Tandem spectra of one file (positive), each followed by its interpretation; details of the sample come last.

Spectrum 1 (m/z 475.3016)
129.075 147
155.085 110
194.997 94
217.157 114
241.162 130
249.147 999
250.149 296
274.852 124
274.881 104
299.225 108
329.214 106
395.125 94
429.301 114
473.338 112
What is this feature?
Ion formula C26H44NaO6+; adduct and structure open. This ion alone may not settle the call. Retention 472 s.

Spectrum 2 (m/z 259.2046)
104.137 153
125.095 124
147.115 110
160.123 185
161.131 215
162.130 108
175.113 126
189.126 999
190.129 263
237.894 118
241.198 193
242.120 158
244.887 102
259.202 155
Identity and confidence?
Likely formula C18H26O ([M+H]+, ion C18H27O+). This scan alone may not settle the call. Retention 497 s.
Assigned peaks: 125.095 C8H13O+ loss of C10H14; 161.131 C12H17+ loss of C6H10O; 175.113 C12H15O+ loss of C6H12; 189.126 C13H17O+ loss of C5H10
Candidates for C18H26O [M+H]+, with the chance of each: 0.28 Versalide, CCc1cc2c(cc1C(C)=O)C(C)(C)CCC2(C)C; 0.03 traseolide, CC(=O)c1cc2c(cc1C)C(C)(C)C(C)C2C(C)C; 0.69 other

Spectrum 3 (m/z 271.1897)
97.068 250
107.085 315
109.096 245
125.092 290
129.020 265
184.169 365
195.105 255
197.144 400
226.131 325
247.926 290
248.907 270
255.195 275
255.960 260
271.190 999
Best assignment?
Mass differences fit C2H7N to 226.131. Small ions: 107.085 C8H11+. No confident formula. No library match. Retention 483 s.

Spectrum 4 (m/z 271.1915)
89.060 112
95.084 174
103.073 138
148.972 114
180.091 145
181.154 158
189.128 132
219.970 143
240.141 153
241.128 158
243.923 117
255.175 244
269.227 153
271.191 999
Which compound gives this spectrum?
Small ions: 89.060 C4H9O2+. No confident formula. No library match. Retention 472 s.

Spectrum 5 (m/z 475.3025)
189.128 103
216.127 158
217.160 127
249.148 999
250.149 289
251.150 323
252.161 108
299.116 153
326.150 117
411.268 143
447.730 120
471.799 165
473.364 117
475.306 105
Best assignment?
Ion formula C26H44NaO6+; adduct and structure open. This ion alone may not settle the call. Retention 470 s.

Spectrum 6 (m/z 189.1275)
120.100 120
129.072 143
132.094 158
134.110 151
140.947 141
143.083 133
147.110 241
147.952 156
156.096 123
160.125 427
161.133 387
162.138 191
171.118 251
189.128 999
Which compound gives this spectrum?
Best ion formula, uncertain: C13H17O+. Retention 466 s.

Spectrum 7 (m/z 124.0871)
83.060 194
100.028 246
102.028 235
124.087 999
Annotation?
Best ion formula, uncertain: C6H10N3+. Retention 486 s.

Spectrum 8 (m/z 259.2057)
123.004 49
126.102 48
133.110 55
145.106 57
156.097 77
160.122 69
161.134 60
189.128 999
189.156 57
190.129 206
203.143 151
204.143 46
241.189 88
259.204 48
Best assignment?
Likely formula C18H26O ([M+H]+, ion C18H27O+). This scan alone may not settle the call. Retention 471 s.
Assigned peaks: 189.128 C13H17O+ loss of C5H10; 203.143 C14H19O+ loss of C4H8; 259.204 C18H27O+ precursor
Candidates for C18H26O [M+H]+, with the chance of each: 0.31 Versalide, CCc1cc2c(cc1C(C)=O)C(C)(C)CCC2(C)C; 0.03 CC(=O)c1cc2c(cc1C)C(C)(C)CC(C)C2(C)C; 0.66 other

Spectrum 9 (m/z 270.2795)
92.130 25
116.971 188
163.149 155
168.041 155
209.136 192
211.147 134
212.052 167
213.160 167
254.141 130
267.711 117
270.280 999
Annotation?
Best ion formula, uncertain: C17H36NO+. This scan alone may not settle the call. Retention 503 s.

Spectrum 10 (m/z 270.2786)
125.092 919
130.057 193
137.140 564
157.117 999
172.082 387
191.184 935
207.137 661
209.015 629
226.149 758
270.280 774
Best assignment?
Best ion formula, uncertain: C17H36NO+. This scan alone may not settle the call. Some main peaks are unassigned, so the spectrum may be mixed. Retention 504 s.

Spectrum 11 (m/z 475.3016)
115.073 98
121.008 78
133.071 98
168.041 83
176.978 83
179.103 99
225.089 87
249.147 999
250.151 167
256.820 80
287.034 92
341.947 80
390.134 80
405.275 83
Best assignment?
Tentatively Methyl dihydrojasmonate, CCCCCC1C(=O)CCC1CC(=O)OC or a related isomer (C13H22O3, [2M+Na]+). This ion alone may not settle the call. Retention 468 s.
Assigned peaks: 179.103 C9H16NaO2+

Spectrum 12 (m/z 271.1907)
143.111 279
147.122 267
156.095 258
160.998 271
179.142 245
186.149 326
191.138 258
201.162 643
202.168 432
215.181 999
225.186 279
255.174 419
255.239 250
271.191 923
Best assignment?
Mass differences fit CH2O2 to 225.186. No confident formula. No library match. Retention 465 s.

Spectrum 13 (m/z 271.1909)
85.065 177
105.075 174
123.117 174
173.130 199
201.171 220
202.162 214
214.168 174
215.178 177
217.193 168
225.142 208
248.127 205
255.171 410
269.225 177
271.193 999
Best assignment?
Small ions: 123.117 C9H15+. No confident formula. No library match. Retention 470 s.

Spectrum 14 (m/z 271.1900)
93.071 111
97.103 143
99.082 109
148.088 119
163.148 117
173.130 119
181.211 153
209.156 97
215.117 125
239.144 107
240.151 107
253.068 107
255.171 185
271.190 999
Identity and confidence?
Small ions: 163.148 C12H19+, 99.082 C6H11O+, 93.071 C7H9+. No confident formula. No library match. Retention 468 s.

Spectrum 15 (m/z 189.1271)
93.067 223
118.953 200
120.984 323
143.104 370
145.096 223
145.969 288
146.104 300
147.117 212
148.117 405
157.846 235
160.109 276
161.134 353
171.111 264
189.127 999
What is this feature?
Best ion formula, uncertain: C13H17O+. May be an in-source fragment. Some main peaks are unassigned, so the spectrum may be mixed. Retention 502 s.

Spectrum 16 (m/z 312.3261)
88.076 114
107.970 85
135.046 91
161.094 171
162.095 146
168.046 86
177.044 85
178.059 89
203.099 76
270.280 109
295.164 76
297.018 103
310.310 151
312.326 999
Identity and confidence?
Best ion formula, uncertain: C20H42NO+. This spectrum alone may not be enough to confirm it. Retention 503 s.

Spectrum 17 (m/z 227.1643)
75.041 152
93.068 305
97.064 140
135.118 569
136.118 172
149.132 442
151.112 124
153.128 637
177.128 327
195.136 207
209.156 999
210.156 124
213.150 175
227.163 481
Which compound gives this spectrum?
Ion formula C13H23O3+; adduct and structure open. Retention 466 s.
Assigned peaks: 97.064 C6H9O+ loss of C7H14O2; 135.118 C10H15+ loss of C3H8O3; 149.132 C11H17+ loss of C2H6O3; 151.112 C10H15O+ loss of C3H8O2; 153.128 C10H17O+ loss of C3H6O2; 177.128 C12H17O+ loss of CH6O2; 195.136 C12H19O2+ loss of CH4O; 213.150 C12H21O3+ loss of CH2; 227.163 C13H23O3+ precursor

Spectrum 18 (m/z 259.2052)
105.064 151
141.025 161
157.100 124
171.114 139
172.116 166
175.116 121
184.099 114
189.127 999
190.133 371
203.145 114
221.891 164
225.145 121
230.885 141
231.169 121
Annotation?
Best ion formula, uncertain: C18H27O+. This scan alone may not settle the call. Some main peaks are unassigned, so the spectrum may be mixed. Retention 502 s.

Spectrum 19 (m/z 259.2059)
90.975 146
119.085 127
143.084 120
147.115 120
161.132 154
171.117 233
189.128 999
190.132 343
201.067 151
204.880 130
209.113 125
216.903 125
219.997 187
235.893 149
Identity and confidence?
Best ion formula, uncertain: C18H27O+. Some main peaks are unassigned, so the spectrum may be mixed. Retention 504 s.

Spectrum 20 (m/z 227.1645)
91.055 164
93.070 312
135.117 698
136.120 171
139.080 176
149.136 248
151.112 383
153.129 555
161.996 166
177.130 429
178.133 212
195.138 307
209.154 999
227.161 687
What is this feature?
Mass differences fit H2O to 209.154, CH4O to 195.138. Formula candidates: C13H23O3+ (50% of fragment height). Assuming C13H23O3+: main product ions: 209.154 C13H21O2+, 195.138 C12H19O2+, 153.129 C10H17O+, 151.112 C10H15O+, 135.117 C10H15+, 93.070 C7H9+, 91.055 C7H7+. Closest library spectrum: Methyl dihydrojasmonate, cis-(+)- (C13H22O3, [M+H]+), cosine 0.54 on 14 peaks; too weak to name it. Retention 499 s.

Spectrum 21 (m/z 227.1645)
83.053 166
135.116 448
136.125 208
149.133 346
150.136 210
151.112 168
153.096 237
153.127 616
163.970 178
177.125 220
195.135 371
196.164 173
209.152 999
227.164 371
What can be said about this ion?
Ion formula C13H23O3+; adduct and structure open. Retention 503 s.

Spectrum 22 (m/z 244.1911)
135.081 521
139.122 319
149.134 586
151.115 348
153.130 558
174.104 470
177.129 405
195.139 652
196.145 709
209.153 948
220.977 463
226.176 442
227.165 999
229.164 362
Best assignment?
Ion formula C13H26NO3+; adduct and structure open. Some main peaks are unassigned, so the spectrum may be mixed. Retention 491 s.

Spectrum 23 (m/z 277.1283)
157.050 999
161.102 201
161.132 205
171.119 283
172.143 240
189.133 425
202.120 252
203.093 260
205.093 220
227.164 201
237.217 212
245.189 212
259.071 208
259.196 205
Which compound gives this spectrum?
[M+H]+ of C12H20O7; best candidate, uncertain: Triethyl citrate, CCOC(=O)CC(O)(CC(=O)OCC)C(=O)OCC. Some main peaks are unassigned, so the spectrum may be mixed. Retention 491 s.

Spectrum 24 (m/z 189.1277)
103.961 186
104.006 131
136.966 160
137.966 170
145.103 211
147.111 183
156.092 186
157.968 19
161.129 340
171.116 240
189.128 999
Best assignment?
Best ion formula, uncertain: C13H17O+. Retention 505 s.

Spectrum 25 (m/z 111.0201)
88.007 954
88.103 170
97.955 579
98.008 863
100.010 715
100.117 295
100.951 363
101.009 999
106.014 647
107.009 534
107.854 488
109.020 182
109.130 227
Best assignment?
Best ion formula, uncertain: C2H8O3P+. This scan alone may not settle the call. Some main peaks are unassigned, so the spectrum may be mixed. Retention 501 s.

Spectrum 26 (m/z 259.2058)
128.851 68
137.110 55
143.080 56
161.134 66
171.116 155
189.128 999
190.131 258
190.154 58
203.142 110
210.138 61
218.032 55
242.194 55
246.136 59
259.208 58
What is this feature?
Likely formula C18H26O ([M+H]+, ion C18H27O+). This scan alone may not settle the call. Retention 474 s.
Assigned peaks: 161.134 C12H17+ loss of C6H10O; 171.116 C13H15+ loss of C5H12O; 189.128 C13H17O+ loss of C5H10; 203.142 C14H19O+ loss of C4H8; 259.208 C18H27O+ precursor
Candidates for C18H26O [M+H]+, with the chance of each: 0.31 Versalide, CCc1cc2c(cc1C(C)=O)C(C)(C)CCC2(C)C; 0.03 CC(=O)c1cc2c(cc1C)C(C)(C)CC(C)C2(C)C; 0.66 other

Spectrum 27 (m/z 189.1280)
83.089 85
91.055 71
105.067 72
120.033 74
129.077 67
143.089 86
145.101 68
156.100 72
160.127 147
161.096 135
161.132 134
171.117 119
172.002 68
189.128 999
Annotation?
Best ion formula, uncertain: C13H17O+. Retention 465 s.

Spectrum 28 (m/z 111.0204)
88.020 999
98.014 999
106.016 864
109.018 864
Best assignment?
Best ion formula, uncertain: C2H8O3P+. This scan alone may not settle the call. Some main peaks are unassigned, so the spectrum may be mixed. Retention 500 s.

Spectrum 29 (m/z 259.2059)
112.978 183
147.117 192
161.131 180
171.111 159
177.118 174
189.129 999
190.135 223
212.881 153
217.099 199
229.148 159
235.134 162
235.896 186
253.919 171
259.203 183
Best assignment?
Best ion formula, uncertain: C18H27O+. Retention 501 s.

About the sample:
Species named by the depositors: Homo sapiens
Mass spectrometer: maXis
Method: UPLC-Q-TOF maXis positive mode
Material: personal beauty product
Study: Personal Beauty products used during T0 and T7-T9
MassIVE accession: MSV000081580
